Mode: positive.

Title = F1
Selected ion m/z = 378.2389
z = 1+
72.0810(34%) C4H10N+
86.0965(100%) C5H12N+
87.0998(6%)
120.0809(28%) C8H10N+
166.0863(6%) C9H12NO2+
185.1651(67%) C10H21N2O+ (loss of C10H11NO3)
186.1686(8%)
213.1599(22%) C11H21N2O2+ (loss of C9H11NO2)
233.1647(10%) C14H21N2O+ (loss of C6H11NO3)
265.1545(5%) C14H21N2O3+ (loss of C6H11NO)
END
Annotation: [M+H]+ of C20H31N3O4; a weak lead is Val-Ile-Phe, CCC(C)C(NC(=O)C(N)C(C)C)C(=O)NC(Cc1ccccc1)C(=O)O or something close to it. Likely class: Polypeptides. (p = 0.52). RT = 2.8 min.
Chance of each structure for C20H31N3O4 [M+H]+: Val-Leu-Phe, CC(C)CC(NC(=O)C(N)C(C)C)C(=O)NC(Cc1ccccc1)C(=O)O, p=19%; Val-Ile-Phe, CCC(C)C(NC(=O)C(N)C(C)C)C(=O)NC(Cc1ccccc1)C(=O)O, p=8%; other, p=73%

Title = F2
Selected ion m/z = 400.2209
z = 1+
70.0655(13%) C4H8N+
72.0811(20%) C4H10N+
84.0808(5%) C5H10N+
86.0965(100%) C5H12N+
87.0998(5%)
116.0709(8%) C5H10NO2+
120.0811(5%) C8H10N+
125.0712(6%) C6H9N2O+
129.1025(11%) C6H13N2O+
130.0654(4%) C9H8N+
132.1021(6%) C6H14NO2+
143.1181(13%) C7H15N2O+
157.0970(8%) C7H13N2O2+
171.1127(8%) C8H15N2O2+
188.0687(23%) C9H11NNaO2+
195.0768(7%) C9H11N2O3+
225.1600(4%) C12H21N2O2+ (loss of C8H10NNaO2)
245.1859(11%) C12H25N2O3+ (loss of C8H6NNaO)
253.1524(12%) C11H22N2NaO3+ (loss of C9H9NO)
270.1811(7%) C13H24N3O3+ (loss of C7H7NaO)
301.1523(5%) C15H22N2NaO3+ (loss of C5H9NO)
400.2207(38%) C20H31N3NaO4+ (precursor)
END
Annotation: Likely formula C20H31N3O4 ([M+Na]+, ion C20H31N3NaO4+). This scan alone may not settle the call. (p = 0.84). RT = 2.8 min

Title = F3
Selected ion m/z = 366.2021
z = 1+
60.0448(10%) C2H6NO+
70.0655(19%) C4H8N+
72.0810(7%) C4H10N+
84.0808(8%) C5H10N+
86.0965(59%) C5H12N+
87.0553(5%) C3H7N2O+
110.0714(9%) C5H8N3+
112.0757(5%) C6H10NO+
116.0706(6%) C5H10NO2+
120.0810(100%) C8H10N+
121.0843(8%)
129.1024(6%) C6H13N2O+
132.1021(13%) C6H14NO2+
136.0760(5%) C8H10NO+
159.0917(4%) C10H11N2+
162.0914(19%) C10H12NO+
166.0863(8%) C9H12NO2+
173.1287(49%) C8H17N2O2+ (loss of C10H11NO3)
174.1322(5%)
201.1237(7%) C9H17N2O3+ (loss of C9H11NO2)
202.0173(7%)
207.1131(35%) C11H15N2O2+ (loss of C7H13NO3)
219.1340(22%) C9H19N2O4+ (loss of C9H9NO)
235.1079(18%) C12H15N2O3+ (loss of C6H13NO2)
253.1523(7%)
END
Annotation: [M+H]+ of C18H27N3O5; a weak lead is Leu-Ser-Phe, CC(C)CC(N)C(=O)NC(CO)C(=O)NC(Cc1ccccc1)C(=O)O or something close to it. Likely class: Polypeptides. (p = 0.52). RT = 2.8 min

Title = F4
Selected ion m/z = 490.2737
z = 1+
56.0500(6%) C3H6N+
70.0654(86%) C4H8N+
72.0810(50%) C4H10N+
84.0446(11%) C4H6NO+
84.0808(24%) C5H10N+
86.0965(100%) C5H12N+
87.1000(9%)
91.8894(6%)
104.0529(8%)
114.0916(10%) C6H12NO+
116.0707(44%) C5H10NO2+
120.0809(36%) C8H10N+
127.0872(6%) C6H11N2O+
128.1073(8%) C7H14NO+
129.1025(29%) C6H13N2O+
136.0760(34%) C8H10NO+
143.1185(12%) C7H15N2O+
155.0817(16%) C7H11N2O2+
159.0918(6%) C10H11N2+
166.0864(9%) C9H12NO2+
183.1499(6%) C10H19N2O+
188.0712(6%) C11H10NO2+
201.1238(9%) C9H17N2O3+
213.0863(6%) C9H13N2O4+
227.1754(15%) C12H23N2O2+
235.1075(5%) C12H15N2O3+
255.1706(14%) C13H23N2O3+
263.1389(6%) C14H19N2O3+
END
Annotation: Tentative composition C22H40N3O9+. This scan alone may not settle the call. (p = 0.63). RT = 2.9 min

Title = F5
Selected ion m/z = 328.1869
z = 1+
70.0654(7%) C4H8N+
72.0811(7%) C4H10N+
86.0965(100%) C5H12N+
87.0998(5%)
98.0964(4%) C6H12N+
112.1121(12%) C7H14N+
116.0709(4%) C5H10NO2+
120.0810(7%) C8H10N+
127.0868(22%) C6H11N2O+
130.0654(12%) C9H8N+ (loss of C6H18N2O5)
132.1022(18%) C6H14NO2+ (loss of C9H12N2O3)
144.0809(41%) C10H10N+ (loss of C5H16N2O5)
155.0816(5%) C7H11N2O2+ (loss of C8H15NO3)
169.1337(13%) C9H17N2O+ (loss of C6H9NO4)
171.0916(5%) C11H11N2+ (loss of C4H15NO5)
197.0924(49%) C9H13N2O3+ (loss of C6H13NO2)
198.0960(6%)
284.1395(7%)
313.1540(6%)
END
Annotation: Likely formula C15H25N3O5 ([M+H]+, ion C15H26N3O5+). This scan alone may not settle the call. (p = 0.80). RT = 2.9 min

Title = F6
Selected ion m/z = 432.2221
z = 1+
70.0654(52%) C4H8N+
72.0810(31%) C4H10N+
84.0809(9%) C5H10N+
86.0965(100%) C5H12N+
104.0530(6%)
110.0715(7%) C5H8N3+
116.0707(18%) C5H10NO2+
120.0810(53%) C8H10N+
127.0869(25%) C6H11N2O+
129.1024(10%) C6H13N2O+
130.0653(15%) C9H8N+
132.0810(8%) C9H10N+
143.1182(10%) C7H15N2O+
155.0815(21%) C7H11N2O2+
159.0917(77%) C10H11N2+
160.0951(9%)
166.0863(30%) C9H12NO2+
170.0600(33%) C11H8NO+
187.0870(13%) C11H11N2O+
188.0709(18%) C11H10NO2+
201.1236(10%) C9H17N2O3+
205.0973(13%) C11H13N2O2+
214.0974(16%) C12H12N3O+
223.1080(6%) C11H15N2O3+
240.1344(6%) C11H18N3O3+ (loss of C10H12N2O2)
246.1452(6%) C10H20N3O4+ (loss of C11H10N2O)
263.1389(20%) C14H19N2O3+ (loss of C7H11N3O2)
284.1029(22%) C15H14N3O3+ (loss of C6H16N2O2)
END
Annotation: Tentative composition C21H30N5O5+. This scan alone may not settle the call. (p = 0.61). RT = 2.9 min

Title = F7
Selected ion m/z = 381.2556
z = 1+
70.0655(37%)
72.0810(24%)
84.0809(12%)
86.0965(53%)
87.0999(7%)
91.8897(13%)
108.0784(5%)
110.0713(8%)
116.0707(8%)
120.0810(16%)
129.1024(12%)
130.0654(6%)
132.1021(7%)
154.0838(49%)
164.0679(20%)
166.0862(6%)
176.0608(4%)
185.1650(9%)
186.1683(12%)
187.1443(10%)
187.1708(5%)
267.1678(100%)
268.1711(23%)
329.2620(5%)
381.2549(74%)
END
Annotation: Tentative composition C18H35N3NaO4+. What was isolated is the M+1 isotope of that ion. (p = 0.68). RT = 2.9 min

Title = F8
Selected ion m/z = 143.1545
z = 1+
71.0494(4%)
72.0810(22%) C4H10N+ (loss of C4H9N)
79.0181(8%)
84.9598(58%)
85.0761(10%) C4H9N2+ (loss of C4H10)
97.0078(6%)
98.0601(8%)
98.0965(11%) C6H12N+ (loss of C2H7N)
99.0441(23%)
100.1121(72%) C6H14N+ (loss of C2H5N)
101.0710(4%)
101.1156(4%)
102.9704(10%)
114.1153(100%)
115.1186(6%)
120.0238(23%)
121.9663(6%)
122.0193(7%)
127.0391(5%)
143.1545(17%) C8H19N2+ (precursor)
END
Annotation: Likely formula C8H18N2 ([M+H]+, ion C8H19N2+). (p = 0.84). RT = 2.9 min

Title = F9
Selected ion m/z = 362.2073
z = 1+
56.0499(16%) C3H6N+
70.0655(28%) C4H8N+
72.0810(21%) C4H10N+
84.0809(12%) C5H10N+
86.0965(57%) C5H12N+
95.0491(7%) C6H7O+
98.0965(23%) C6H12N+
109.0650(15%) C7H9O+
110.0714(7%) C5H8N3+
112.1121(30%) C7H14N+
116.0707(13%) C5H10NO2+
120.0810(58%) C8H10N+
123.0807(14%) C8H11O+
127.0869(9%) C6H11N2O+
130.0653(10%) C9H8N+
132.0813(12%) C9H10N+
141.1389(13%) C8H17N2+
146.0966(15%) C10H12N+
166.0864(24%) C9H12NO2+ (loss of C10H16N2O2)
169.1337(70%) C9H17N2O+ (loss of C10H11NO3)
192.1018(8%) C11H14NO2+ (loss of C8H14N2O2)
197.0924(14%) C9H13N2O3+ (loss of C10H15NO)
197.1290(52%) C10H17N2O2+ (loss of C9H11NO2)
198.1320(15%)
203.1182(48%) C12H15N2O+ (loss of C7H13NO3)
249.1233(100%) C13H17N2O3+ (loss of C6H11NO)
250.1267(20%)
291.1953(24%) C18H27O3+ (loss of CHN3O)
END
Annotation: Likely formula C19H27N3O4 ([M+H]+, ion C19H28N3O4+). This scan alone may not settle the call. (p = 0.73). RT = 2.9 min

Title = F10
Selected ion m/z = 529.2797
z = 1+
70.0655(61%) C4H8N+
72.0810(20%) C4H10N+
84.0809(13%) C5H10N+
86.0965(100%) C5H12N+
87.0999(4%)
110.0714(10%) C5H8N3+
116.0707(12%) C5H10NO2+
120.0809(16%) C8H10N+
129.1025(14%) C6H13N2O+
130.0654(5%) C9H8N+
132.1025(5%) C6H14NO2+
136.0762(8%) C8H10NO+
143.1180(5%) C7H15N2O+
155.0816(12%) C7H11N2O2+
159.0918(14%) C10H11N2+
162.0916(6%) C10H12NO+
173.1284(5%) C8H17N2O2+
197.1288(5%) C10H17N2O2+
201.1237(8%) C9H17N2O3+
213.1240(5%) C10H17N2O3+
215.1393(4%) C10H19N2O3+
286.1761(10%) C13H24N3O4+
END
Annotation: Likely formula C23H40N6O6S ([M+H]+, ion C23H41N6O6S+). (p = 0.79). RT = 2.9 min.
Chance of each structure for C23H40N6O6S [M+H]+: CSCCC(NC(=O)C1CCCN1C(=O)C(CCCCN)NC(=O)CNC(=O)C1CCCN1)C(=O)O (in silico), p=17%; other, p=83%

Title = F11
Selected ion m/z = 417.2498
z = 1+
70.0654(13%) C4H8N+
72.0811(19%) C4H10N+
84.0809(6%) C5H10N+
86.0965(100%) C5H12N+
87.0998(13%)
110.0714(4%) C5H8N3+
116.0707(5%) C5H10NO2+
129.1025(6%) C6H13N2O+
132.1022(4%) C6H14NO2+
143.1181(6%) C7H15N2O+
159.0917(9%) C10H11N2+
185.1652(16%) C10H21N2O+
188.0709(18%) C11H10NO2+
205.0973(7%) C11H13N2O2+
213.1601(6%) C11H21N2O2+
END
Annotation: [M+H]+ of C22H32N4O4; a weak lead is CCC(C)C(N)C(=O)NC(C(=O)NC(Cc1c[nH]c2ccccc12)C(=O)O)C(C)C or something close to it. Likely class: Polypeptides. (p = 0.53). RT = 2.9 min.
Chance of each structure for C22H32N4O4 [M+H]+: CCC(C)C(N)C(=O)NC(C(=O)NC(Cc1c[nH]c2ccccc12)C(=O)O)C(C)C, p=15%; CCC(C)C(NC(=O)C(N)C(C)C)C(=O)NC(Cc1c[nH]c2ccccc12)C(=O)O, p=8%; CC(C)CC(N)C(=O)NC(C(=O)NC(Cc1c[nH]c2ccccc12)C(=O)O)C(C)C, p=8%; other, p=69%

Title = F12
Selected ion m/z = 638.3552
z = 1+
70.0291(12%) C3H4NO+
70.0654(100%) C4H8N+
71.0687(7%)
72.0810(34%) C4H10N+
74.0604(6%) C3H8NO+
84.0809(9%) C5H10N+
86.0602(9%) C4H8NO+
86.0965(50%) C5H12N+
87.0998(6%)
102.0552(8%) C4H8NO2+
110.0716(5%) C5H8N3+
116.0706(24%) C5H10NO2+
120.0809(29%) C8H10N+
129.1025(15%) C6H13N2O+
136.0761(11%) C8H10NO+
158.0931(6%) C6H12N3O2+
166.0861(6%) C9H12NO2+
171.0768(9%) C7H11N2O3+
177.1028(7%) C10H13N2O+
183.1495(17%) C10H19N2O+
201.1238(7%) C9H17N2O3+
211.1441(6%) C11H19N2O2+
213.1235(16%) C10H17N2O3+
252.8865(6%)
317.1919(6%)
342.2651(7%)
394.1734(9%) C17H24N5O6+
586.2862(6%)
END
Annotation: Tentative composition C34H48N5O7+. The call may need more than this one scan. (p = 0.56). RT = 2.9 min

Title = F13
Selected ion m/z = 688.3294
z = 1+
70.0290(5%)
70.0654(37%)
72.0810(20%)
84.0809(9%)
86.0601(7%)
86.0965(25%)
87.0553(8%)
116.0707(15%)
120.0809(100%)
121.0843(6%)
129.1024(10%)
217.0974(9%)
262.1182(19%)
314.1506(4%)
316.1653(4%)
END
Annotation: Low-mass fragments fit 129.1024 C6H13N2O+, 120.0809 C8H10N+, 116.0707 C5H10NO2+, 87.0553 C3H7N2O+, 86.0965 C5H12N+, 86.0601 C4H8NO+, 84.0809 C5H10N+, 72.0810 C4H10N+, 70.0654 C4H8N+. Commonly read as 120.0809 (phenylalanine immonium), 86.0965 (leucine or isoleucine immonium), 70.0654 (proline immonium), though other structures fit. RT = 3.0 min

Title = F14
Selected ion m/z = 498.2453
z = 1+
63.9830(4%)
70.0654(33%) C4H8N+
72.0810(35%) C4H10N+
84.0809(17%) C5H10N+
86.0965(100%) C5H12N+
110.0715(6%) C5H8N3+
116.0707(15%) C5H10NO2+
120.0809(47%) C8H10N+
128.1072(15%) C7H14NO+
129.1024(12%) C6H13N2O+
136.0759(9%) C8H10NO+
143.1180(8%) C7H15N2O+
155.0817(8%) C7H11N2O2+
162.0914(11%) C10H12NO+
166.0862(11%) C9H12NO2+
204.1334(5%)
205.0973(6%) C11H13N2O2+
213.1243(7%) C10H17N2O3+
220.1151(5%)
270.1806(6%) C13H24N3O3+
275.1754(6%) C16H23N2O2+
422.2482(5%)
451.0123(6%)
455.4125(5%)
458.8517(5%)
END
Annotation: Likely formula C23H35N3O9 ([M+H]+, ion C23H36N3O9+). This scan alone may not settle the call. (p = 0.72). RT = 3.0 min

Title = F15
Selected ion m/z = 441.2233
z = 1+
72.0811(7%) C4H10N+
86.0965(41%) C5H12N+
120.0810(14%) C8H10N+
128.1072(100%) C7H14NO+
129.1105(6%)
136.0760(13%) C8H10NO+
166.0863(10%) C9H12NO2+
208.0971(5%) C11H14NO3+
279.1703(9%) C15H23N2O3+ (loss of C6H10O5)
321.1808(25%) C17H25N2O4+ (loss of C4H8O4)
322.1841(6%)
357.1807(6%) C20H25N2O4+ (loss of CH8O4)
END
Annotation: Likely formula C21H32N2O8 ([M+H]+, ion C21H33N2O8+). Likely class: Carboxylic acids and derivatives. (p = 0.89). RT = 3.0 min.
Chance of each structure for C21H32N2O8 [M+H]+: CC(C)CC(NC1OC(CO)C(O)C(O)C1O)C(=O)NC(Cc1ccccc1)C(=O)O (in silico), p=11%; other, p=89%

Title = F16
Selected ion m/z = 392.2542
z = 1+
57.0704(7%) C4H9+
70.0654(5%) C4H8N+
71.0858(11%) C5H11+
86.0965(100%) C5H12N+
87.0998(6%)
120.0809(50%) C8H10N+
149.0234(78%) C8H5O3+
150.0267(13%)
167.0341(5%) C8H7O4+
199.1809(24%) C11H23N2O+ (loss of C10H11NO3)
227.1755(5%) C12H23N2O2+ (loss of C9H11NO2)
233.1649(18%) C14H21N2O+ (loss of C7H13NO3)
261.1599(5%) C15H21N2O2+ (loss of C6H13NO2)
279.1700(10%) C15H23N2O3+ (loss of C6H11NO)
END
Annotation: [M+H]+ of C21H33N3O4; a weak lead is Leu-Phe-Ile, CCC(C)C(NC(=O)C(Cc1ccccc1)NC(=O)C(N)CC(C)C)C(=O)O or something close to it. (p = 0.52). RT = 3.0 min.
Chance of each structure for C21H33N3O4 [M+H]+: Ile-Phe-Ile, CCC(C)C(N)C(=O)NC(Cc1ccccc1)C(=O)NC(C(=O)O)C(C)CC, p=9%; Leu-Phe-Ile, CCC(C)C(NC(=O)C(Cc1ccccc1)NC(=O)C(N)CC(C)C)C(=O)O, p=7%; Leu-Phe-Leu, CC(C)CC(N)C(=O)NC(Cc1ccccc1)C(=O)NC(CC(C)C)C(=O)O, p=5%; Ile-Phe-Leu, CCC(C)C(N)C(=O)NC(Cc1ccccc1)C(=O)NC(CC(C)C)C(=O)O, p=3%; other, p=76%

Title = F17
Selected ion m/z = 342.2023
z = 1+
70.0655(9%) C4H8N+
72.0811(7%) C4H10N+
85.0397(5%) C3H5N2O+
86.0965(100%) C5H12N+
87.0998(5%)
112.1121(5%) C7H14N+
116.0707(10%) C5H10NO2+
132.1022(18%) C6H14NO2+
141.1025(34%) C7H13N2O+
169.0973(4%) C8H13N2O2+ (loss of C8H15NO3)
185.1653(7%) C10H21N2O+ (loss of C6H7NO4)
199.1810(5%) C11H23N2O+ (loss of C5H5NO4)
211.1079(45%) C10H15N2O3+ (loss of C6H13NO2)
212.1111(6%)
END
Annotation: Tentative composition C16H28N3O5+. (p = 0.82). RT = 3.0 min

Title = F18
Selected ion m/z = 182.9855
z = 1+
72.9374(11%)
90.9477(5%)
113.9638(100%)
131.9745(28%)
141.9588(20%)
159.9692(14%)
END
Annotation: Reads as inorganic or metal-containing ion. (p = 0.80). RT = 3.0 min

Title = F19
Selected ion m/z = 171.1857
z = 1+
72.0447(4%)
72.0811(10%) C4H10N+ (loss of C6H13N)
86.0965(8%) C5H12N+ (loss of C5H11N)
88.9526(5%)
89.0709(5%)
100.1121(100%) C6H14N+ (loss of C4H9N)
101.1154(7%)
113.1075(10%) C6H13N2+ (loss of C4H10)
128.1436(5%) C8H18N+ (loss of C2H5N)
130.9667(6%)
142.1467(38%)
148.9771(9%)
171.1857(7%) C10H23N2+ (precursor)
END
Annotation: Likely formula C10H22N2 ([M+H]+, ion C10H23N2+). (p = 0.89). RT = 3.0 min.
Chance of each structure for C10H22N2 [M+H]+: N,N,N',N'-tetraethylethene-1,2-diamine, CCN(C=CN(CC)CC)CC, p=17%; other, p=83%

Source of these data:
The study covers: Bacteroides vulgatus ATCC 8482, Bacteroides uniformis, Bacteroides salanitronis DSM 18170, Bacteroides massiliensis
MS platform: Q Exactive
Preparation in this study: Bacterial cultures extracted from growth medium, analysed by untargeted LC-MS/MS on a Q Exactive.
Strain: G000012845 | Parabacteroides distasonis CL03T12C09
Treatment: bile acids added
Time: 72 h
Material: bacterial culture
Data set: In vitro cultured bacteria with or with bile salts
Keywords: Bile acids, Mono-culture
Accession: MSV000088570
